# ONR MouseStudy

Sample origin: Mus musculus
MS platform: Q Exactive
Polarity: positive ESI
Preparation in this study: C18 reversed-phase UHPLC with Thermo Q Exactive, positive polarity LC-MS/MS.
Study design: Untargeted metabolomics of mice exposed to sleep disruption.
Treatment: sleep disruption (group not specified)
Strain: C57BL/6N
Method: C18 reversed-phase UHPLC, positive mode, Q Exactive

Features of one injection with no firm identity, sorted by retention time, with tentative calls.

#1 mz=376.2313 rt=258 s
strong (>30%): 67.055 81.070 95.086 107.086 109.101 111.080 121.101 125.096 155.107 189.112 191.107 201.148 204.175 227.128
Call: Ranked ion formulas (unconfirmed): C18H34NO7+ (100% of fragment height); C16H35NNaO7+ (100% of fragment height). Assuming C18H34NO7+: main product ions: 227.128 C12H19O4+, 204.175 C14H22N+, 201.148 C11H21O3+, 191.107 C12H15O2+, 189.112 C9H17O4+, 155.107 C9H15O2+, 125.096 C8H13O+, 121.101 C9H13+, 111.080 C7H11O+, 109.101 C8H13+, 107.086 C8H11+, 95.086 C7H11+, 81.070 C6H9+, 67.055 C5H7+.

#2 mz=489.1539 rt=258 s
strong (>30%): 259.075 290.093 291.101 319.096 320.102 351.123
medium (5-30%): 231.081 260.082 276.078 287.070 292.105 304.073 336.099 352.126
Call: Ion C28H25O8+, likely [M+H]+ of C28H24O8; structure open. Confidence 0.76.
Assigned peaks: 351.123 = C21H19O5+ | 336.099 = C20H16O5+• | 319.096 = C20H15O4+ | 304.073 = C19H12O4+• | 291.101 = C19H15O3+ | 290.093 = C19H14O3+• | 287.070 = C19H11O3+ | 276.078 = C18H12O3+• | 260.082 = C18H12O2+• | 259.075 = C18H11O2+ | 231.081 = C17H11O+

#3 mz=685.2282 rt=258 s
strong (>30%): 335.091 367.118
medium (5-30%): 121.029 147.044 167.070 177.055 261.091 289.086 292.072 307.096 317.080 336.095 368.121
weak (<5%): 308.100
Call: Ranked ion formulas (unconfirmed): C38H37O12+ (97% of fragment height).

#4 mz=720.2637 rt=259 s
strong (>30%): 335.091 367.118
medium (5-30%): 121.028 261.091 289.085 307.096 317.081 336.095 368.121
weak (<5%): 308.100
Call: Ranked ion formulas (unconfirmed): C38H42NO13+ (97% of fragment height).

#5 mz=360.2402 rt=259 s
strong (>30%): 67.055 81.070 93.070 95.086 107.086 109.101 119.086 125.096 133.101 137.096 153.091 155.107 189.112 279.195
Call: Ion C18H34NO6+, likely [M+NH4]+ of C18H30O6; structure open. Confidence 0.78.
Assigned peaks: 279.195 = C17H27O3+ (loss of CH7NO3) | 189.112 = C9H17O4+ | 155.107 = C9H15O2+ | 153.091 = C9H13O2+ | 137.096 = C9H13O+ | 133.101 = C10H13+ | 125.096 = C8H13O+ | 119.086 = C9H11+ | 109.101 = C8H13+ | 107.086 = C8H11+ | 95.086 = C7H11+ | 93.070 = C7H9+ | 81.070 = C6H9+ | 67.055 = C5H7+

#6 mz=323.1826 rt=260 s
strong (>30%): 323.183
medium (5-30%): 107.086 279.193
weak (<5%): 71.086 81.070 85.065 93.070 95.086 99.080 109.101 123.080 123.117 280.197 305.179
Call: Best ion formula, uncertain: C16H28NaO5+. Confidence 0.59.
Assigned peaks: 323.183 = precursor | 279.193 = C15H28NaO3+ (loss of CO2) | 123.117 = C9H15+ | 123.080 = C8H11O+ | 109.101 = C8H13+ | 107.086 = C8H11+ | 99.080 = C6H11O+ | 95.086 = C7H11+ | 93.070 = C7H9+ | 85.065 = C5H9O+ | 81.070 = C6H9+ | 71.086 = C5H11+

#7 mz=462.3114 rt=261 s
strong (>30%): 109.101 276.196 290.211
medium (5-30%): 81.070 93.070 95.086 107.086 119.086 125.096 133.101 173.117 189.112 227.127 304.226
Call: Small ions: 133.101 C10H13+, 119.086 C9H11+, 109.101 C8H13+, 107.086 C8H11+, 95.086 C7H11+, 93.070 C7H9+, 81.070 C6H9+.

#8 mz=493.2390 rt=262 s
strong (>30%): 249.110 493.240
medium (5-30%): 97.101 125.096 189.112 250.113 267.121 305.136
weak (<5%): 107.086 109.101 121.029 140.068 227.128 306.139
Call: Ion C24H38NaO9+, likely [M+Na]+ of C24H38O9; structure open. Confidence 0.83.
Assigned peaks: 493.240 = precursor | 305.136 = C15H22NaO5+ | 267.121 = C12H20NaO5+ | 249.110 = C12H18NaO4+ | 227.128 = C12H19O4+ | 189.112 = C9H17O4+ | 125.096 = C8H13O+ | 121.029 = C7H5O2+ | 109.101 = C8H13+ | 107.086 = C8H11+ | 97.101 = C7H13+

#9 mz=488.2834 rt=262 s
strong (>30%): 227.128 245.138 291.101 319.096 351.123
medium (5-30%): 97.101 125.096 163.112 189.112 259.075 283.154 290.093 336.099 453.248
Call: Ion C24H42NO9+, likely [M+NH4]+ of C24H38O9; structure open. This ion alone may not settle the call. Confidence 0.79.
Assigned peaks: 453.248 = C24H37O8+ (loss of H2O + NH3) | 283.154 = C15H23O5+ | 259.075 = C18H11O2+ | 245.138 = C12H21O5+ | 227.128 = C12H19O4+ | 189.112 = C9H17O4+ | 163.112 = C11H15O+ | 125.096 = C8H13O+ | 97.101 = C7H13+

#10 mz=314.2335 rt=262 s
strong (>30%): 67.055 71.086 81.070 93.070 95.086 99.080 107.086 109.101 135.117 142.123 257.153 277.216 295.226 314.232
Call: Best ion formula, uncertain: C17H32NO4+. The call may need more than this one scan. Confidence 0.56.
Assigned peaks: 314.232 = precursor | 142.123 = C8H16NO+ | 135.117 = C10H15+ | 109.101 = C8H13+ | 107.086 = C8H11+ | 99.080 = C6H11O+ | 95.086 = C7H11+ | 93.070 = C7H9+ | 81.070 = C6H9+ | 71.086 = C5H11+ | 67.055 = C5H7+

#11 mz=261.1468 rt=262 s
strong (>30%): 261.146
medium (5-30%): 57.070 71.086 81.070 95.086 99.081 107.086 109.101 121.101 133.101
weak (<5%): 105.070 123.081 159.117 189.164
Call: Ranked ion formulas (unconfirmed): C16H21O3+ (92% of fragment height). Assuming C16H21O3+: fragment formulas: 189.164 C14H21+, 159.117 C12H15+, 133.101 C10H13+, 123.081 C8H11O+, 121.101 C9H13+, 109.101 C8H13+, 107.086 C8H11+, 105.070 C8H9+, 99.081 C6H11O+, 95.086 C7H11+, 81.070 C6H9+, 71.086 C5H11+, 57.070 C4H9+.

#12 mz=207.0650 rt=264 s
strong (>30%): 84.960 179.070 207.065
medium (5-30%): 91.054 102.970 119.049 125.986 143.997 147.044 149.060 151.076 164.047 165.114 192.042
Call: Best ion formula, uncertain: C11H11O4+. Confidence 0.81.
Assigned peaks: 207.065 = precursor | 192.042 = C10H8O4+• | 179.070 = C10H11O3+ (loss of CO) | 164.047 = C9H8O3+• | 151.076 = C9H11O2+ (loss of C2O2) | 149.060 = C9H9O2+ (loss of C2H2O2) | 147.044 = C9H7O2+ (loss of C2H4O2) | 119.049 = C8H7O+ (loss of C3H4O3) | 91.054 = C7H7+

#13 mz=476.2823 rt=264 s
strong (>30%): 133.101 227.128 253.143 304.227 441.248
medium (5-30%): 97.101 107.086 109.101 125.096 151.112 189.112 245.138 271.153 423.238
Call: Neutral losses: H2O + NH3 to 441.248. Small ions: 133.101 C10H13+, 109.101 C8H13+, 107.086 C8H11+, 97.101 C7H13+.

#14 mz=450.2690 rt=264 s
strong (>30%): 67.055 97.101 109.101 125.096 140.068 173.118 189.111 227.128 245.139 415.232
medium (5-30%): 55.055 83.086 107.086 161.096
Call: Best ion formula, uncertain: C21H40NO9+.
Assigned peaks: 415.232 = C21H35O8+ (loss of H2O + NH3) | 245.139 = C12H21O5+ | 227.128 = C12H19O4+ | 173.118 = C9H17O3+ | 161.096 = C11H13O+ | 125.096 = C8H13O+ | 109.101 = C8H13+ | 107.086 = C8H11+ | 97.101 = C7H13+ | 83.086 = C6H11+ | 67.055 = C5H7+ | 55.055 = C4H7+

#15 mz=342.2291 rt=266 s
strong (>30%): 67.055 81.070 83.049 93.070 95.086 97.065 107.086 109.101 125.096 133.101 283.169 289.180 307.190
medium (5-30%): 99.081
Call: Small ions: 133.101 C10H13+, 109.101 C8H13+, 107.086 C8H11+, 95.086 C7H11+, 93.070 C7H9+, 81.070 C6H9+, 67.055 C5H7+. Ranked ion formulas (unconfirmed): C18H32NO5+ (94% of fragment height).

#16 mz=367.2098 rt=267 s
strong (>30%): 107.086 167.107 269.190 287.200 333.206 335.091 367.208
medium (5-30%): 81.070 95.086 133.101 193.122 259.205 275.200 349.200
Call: Best ion formula, uncertain: C20H31O6+. Confidence 0.63.
Assigned peaks: 367.208 = precursor | 349.200 = C20H29O5+ (loss of H2O) | 287.200 = C19H27O2+ (loss of CH4O4) | 275.200 = C18H27O2+ (loss of C2H4O4) | 269.190 = C19H25O+ (loss of CH6O5) | 259.205 = C18H27O+ | 193.122 = C12H17O2+ | 167.107 = C10H15O2+ | 133.101 = C10H13+ | 107.086 = C8H11+ | 95.086 = C7H11+ | 81.070 = C6H9+

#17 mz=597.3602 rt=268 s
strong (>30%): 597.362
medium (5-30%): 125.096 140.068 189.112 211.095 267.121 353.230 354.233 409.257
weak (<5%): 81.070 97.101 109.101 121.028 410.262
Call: Ion C30H54NaO10+, likely [M+Na]+ of C30H54O10; structure open. Confidence 0.84.
Assigned peaks: 597.362 = precursor | 211.095 = C9H16NaO4+ | 189.112 = C9H17O4+ | 125.096 = C8H13O+ | 121.028 = C7H5O2+ | 109.101 = C8H13+ | 97.101 = C7H13+ | 81.070 = C6H9+

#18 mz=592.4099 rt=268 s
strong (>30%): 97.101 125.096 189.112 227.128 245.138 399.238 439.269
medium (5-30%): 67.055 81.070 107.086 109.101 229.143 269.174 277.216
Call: Small ions: 109.101 C8H13+, 107.086 C8H11+, 97.101 C7H13+, 81.070 C6H9+, 67.055 C5H7+.

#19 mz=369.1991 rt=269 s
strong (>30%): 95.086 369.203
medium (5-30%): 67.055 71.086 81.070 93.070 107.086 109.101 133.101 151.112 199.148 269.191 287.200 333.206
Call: Small ions: 133.101 C10H13+, 109.101 C8H13+, 107.086 C8H11+, 95.086 C7H11+, 93.070 C7H9+, 81.070 C6H9+, 71.086 C5H11+, 67.055 C5H7+.

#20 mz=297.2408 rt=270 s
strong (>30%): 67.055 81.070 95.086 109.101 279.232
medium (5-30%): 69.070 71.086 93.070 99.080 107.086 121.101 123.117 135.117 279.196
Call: A weak lead: FA 18:1;O2, C18H34O4, [M+H-H2O]+. Confidence 0.54.
Assigned peaks: 279.232 = C18H31O2+ (loss of H2O) | 135.117 = C10H15+ | 123.117 = C9H15+ | 121.101 = C9H13+ | 109.101 = C8H13+ | 107.086 = C8H11+ | 99.080 = C6H11O+ | 95.086 = C7H11+ | 93.070 = C7H9+ | 81.070 = C6H9+ | 71.086 = C5H11+ | 69.070 = C5H9+ | 67.055 = C5H7+

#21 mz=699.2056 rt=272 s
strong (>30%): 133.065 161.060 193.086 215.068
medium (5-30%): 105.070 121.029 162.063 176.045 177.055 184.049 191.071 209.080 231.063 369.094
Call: Tentatively COc1cc(C(O)C(COC(=O)c2ccc(O)cc2)Oc2c(OC)cc(C=CCOC(=O)c3ccc(O)cc3)cc2OC)cc(OC)c1O or a related isomer (C36H36O13, [M+Na]+). Class: Furanoid lignans. Confidence 0.51.
Assigned peaks: 369.094 = C18H18NaO7+ | 231.063 = C11H12NaO4+ | 215.068 = C11H12NaO3+ | 209.080 = C11H13O4+ | 193.086 = C11H13O3+ | 191.071 = C11H11O3+ | 184.049 = C10H9NaO2+• | 177.055 = C10H9O3+ | 176.045 = C8H9NaO3+• | 161.060 = C10H9O2+ | 133.065 = C9H9O+ | 121.029 = C7H5O2+ | 105.070 = C8H9+
Possible structures for C36H36O13 [M+Na]+ (probability): 0.25 COc1cc(C(O)C(COC(=O)c2ccc(O)cc2)Oc2c(OC)cc(C=CCOC(=O)c3ccc(O)cc3)cc2OC)cc(OC)c1O | 0.10 Quiquelignan f, COc1ccc(C(O)C(COC(=O)c2ccc(O)cc2)Oc2c(OC)cc(C=CCOC(=O)c3ccc(O)cc3)cc2OC)c(OC)c1O | 0.65 other

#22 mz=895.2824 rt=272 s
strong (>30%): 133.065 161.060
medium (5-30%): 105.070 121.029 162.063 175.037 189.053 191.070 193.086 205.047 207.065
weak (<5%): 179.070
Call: Ion C46H48NaO17+, likely [M+Na]+ of C46H48O17; structure open. Confidence 0.86.
Assigned peaks: 207.065 = C11H11O4+ | 205.047 = C9H10NaO4+ | 193.086 = C11H13O3+ | 191.070 = C11H11O3+ | 189.053 = C9H10NaO3+ | 179.070 = C10H11O3+ | 175.037 = C8H8NaO3+ | 161.060 = C10H9O2+ | 133.065 = C9H9O+ | 121.029 = C7H5O2+ | 105.070 = C8H9+

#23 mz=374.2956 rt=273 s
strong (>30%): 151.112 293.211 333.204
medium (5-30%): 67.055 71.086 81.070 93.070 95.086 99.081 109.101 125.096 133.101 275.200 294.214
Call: Small ions: 133.101 C10H13+, 109.101 C8H13+, 95.086 C7H11+, 93.070 C7H9+, 81.070 C6H9+, 71.086 C5H11+, 67.055 C5H7+.

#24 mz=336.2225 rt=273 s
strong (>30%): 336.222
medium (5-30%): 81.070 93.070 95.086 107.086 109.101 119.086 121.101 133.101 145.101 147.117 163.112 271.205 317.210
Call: Small ions: 147.117 C11H15+, 145.101 C11H13+, 133.101 C10H13+, 121.101 C9H13+, 119.086 C9H11+, 109.101 C8H13+, 107.086 C8H11+, 95.086 C7H11+, 93.070 C7H9+, 81.070 C6H9+.

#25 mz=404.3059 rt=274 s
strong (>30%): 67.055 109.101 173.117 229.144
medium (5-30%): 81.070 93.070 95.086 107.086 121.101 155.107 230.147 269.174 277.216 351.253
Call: Small ions: 121.101 C9H13+, 109.101 C8H13+, 107.086 C8H11+, 95.086 C7H11+, 93.070 C7H9+, 81.070 C6H9+, 67.055 C5H7+.

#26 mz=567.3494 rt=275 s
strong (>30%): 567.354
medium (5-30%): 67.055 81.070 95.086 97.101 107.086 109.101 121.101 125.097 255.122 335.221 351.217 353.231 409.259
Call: Small ions: 125.097 C8H13O+, 121.101 C9H13+, 109.101 C8H13+, 107.086 C8H11+, 97.101 C7H13+, 95.086 C7H11+, 81.070 C6H9+, 67.055 C5H7+. Ranked ion formulas (unconfirmed): C31H51O9+ (96% of fragment height).

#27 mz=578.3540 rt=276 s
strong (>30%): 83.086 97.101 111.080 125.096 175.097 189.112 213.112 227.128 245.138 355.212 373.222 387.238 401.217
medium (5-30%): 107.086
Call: Best ion formula, uncertain: C28H52NO11+.
Assigned peaks: 401.217 = C20H33O8+ | 387.238 = C20H35O7+ | 373.222 = C19H33O7+ | 355.212 = C19H31O6+ | 245.138 = C12H21O5+ | 227.128 = C12H19O4+ | 213.112 = C11H17O4+ | 189.112 = C9H17O4+ | 175.097 = C8H15O4+ | 125.096 = C8H13O+ | 111.080 = C7H11O+ | 107.086 = C8H11+ | 97.101 = C7H13+ | 83.086 = C6H11+

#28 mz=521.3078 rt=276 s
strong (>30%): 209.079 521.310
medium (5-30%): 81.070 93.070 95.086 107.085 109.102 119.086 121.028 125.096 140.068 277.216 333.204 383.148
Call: Small ions: 119.086 C9H11+, 109.102 C8H13+, 107.085 C8H11+, 95.086 C7H11+, 93.070 C7H9+, 81.070 C6H9+.

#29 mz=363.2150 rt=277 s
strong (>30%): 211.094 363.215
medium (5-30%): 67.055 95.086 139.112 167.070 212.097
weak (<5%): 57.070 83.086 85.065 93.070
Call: Best ion formula, uncertain: C16H31N2O7+. The call may need more than this one scan.
